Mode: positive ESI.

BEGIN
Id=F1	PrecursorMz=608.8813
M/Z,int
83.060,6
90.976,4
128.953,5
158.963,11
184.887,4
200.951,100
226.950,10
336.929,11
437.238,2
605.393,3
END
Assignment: Likely inorganic or metal-containing ion. (p = 0.80). Elutes at 418 s.

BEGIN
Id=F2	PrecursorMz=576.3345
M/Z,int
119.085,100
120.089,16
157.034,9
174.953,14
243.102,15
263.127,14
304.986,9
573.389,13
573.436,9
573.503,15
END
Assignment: Low-mass fragments fit 119.085 C9H11+. Elutes at 414 s.

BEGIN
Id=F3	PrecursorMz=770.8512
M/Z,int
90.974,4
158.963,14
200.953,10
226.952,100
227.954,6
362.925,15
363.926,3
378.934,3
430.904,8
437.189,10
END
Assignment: Likely salt cluster ion: C11H7O18F6Na10+. (p = 0.90). Elutes at 420 s.

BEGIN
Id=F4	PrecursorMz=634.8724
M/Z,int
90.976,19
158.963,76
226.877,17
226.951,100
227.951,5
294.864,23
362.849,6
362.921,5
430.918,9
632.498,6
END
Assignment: Likely inorganic or metal-containing ion. (p = 0.80). Elutes at 421 s.

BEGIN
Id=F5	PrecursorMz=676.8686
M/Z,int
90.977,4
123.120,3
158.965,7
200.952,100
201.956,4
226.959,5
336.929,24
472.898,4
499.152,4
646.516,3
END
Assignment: Likely inorganic or metal-containing ion. (p = 0.80). Elutes at 417 s.

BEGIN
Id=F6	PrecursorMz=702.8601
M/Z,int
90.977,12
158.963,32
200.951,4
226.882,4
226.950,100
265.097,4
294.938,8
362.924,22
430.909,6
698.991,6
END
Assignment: Likely salt cluster ion: C7H14O21P2Na9+. (p = 0.82). Elutes at 419 s.

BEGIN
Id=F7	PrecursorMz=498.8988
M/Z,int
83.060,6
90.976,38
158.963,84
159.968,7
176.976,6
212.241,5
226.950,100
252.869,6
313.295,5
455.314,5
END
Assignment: Likely inorganic or metal-containing ion. (p = 0.80). Elutes at 418 s.

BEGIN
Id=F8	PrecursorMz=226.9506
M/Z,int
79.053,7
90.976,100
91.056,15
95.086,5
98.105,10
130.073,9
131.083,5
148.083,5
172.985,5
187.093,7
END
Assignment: Likely salt cluster ion: C3H3O6Na4+. This scan alone may not settle the call. (p = 0.95). Elutes at 419 s.

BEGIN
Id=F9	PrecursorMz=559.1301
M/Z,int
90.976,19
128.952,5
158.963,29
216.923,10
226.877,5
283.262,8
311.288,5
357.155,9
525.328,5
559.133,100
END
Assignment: Unknown. Elutes at 421 s.

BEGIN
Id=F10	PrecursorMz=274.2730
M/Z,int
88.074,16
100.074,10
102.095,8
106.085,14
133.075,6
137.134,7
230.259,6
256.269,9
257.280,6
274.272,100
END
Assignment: Best ion formula, uncertain: C16H36NO2+. Elutes at 416 s.

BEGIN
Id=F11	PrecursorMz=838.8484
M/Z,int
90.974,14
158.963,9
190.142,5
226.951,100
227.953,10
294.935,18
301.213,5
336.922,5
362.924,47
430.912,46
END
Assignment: Likely salt cluster ion: C12H8O20F6Na11+. (p = 0.89). Elutes at 419 s.

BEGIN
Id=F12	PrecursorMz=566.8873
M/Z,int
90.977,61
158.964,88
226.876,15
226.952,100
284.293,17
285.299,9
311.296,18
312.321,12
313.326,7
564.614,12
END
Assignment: Likely inorganic or metal-containing ion. (p = 0.80). Elutes at 415 s.

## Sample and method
Acquired on: maXis
Sample metadata: strain: Veillonella sp. 3_1_44; extract: methanol; run type: medium control; method: polar C18 reverse phase, positive ESI, maXis Q-ToF; time: 72 h anaerobic incubation; medium: reinforced clostridial medium with bile salts
Study: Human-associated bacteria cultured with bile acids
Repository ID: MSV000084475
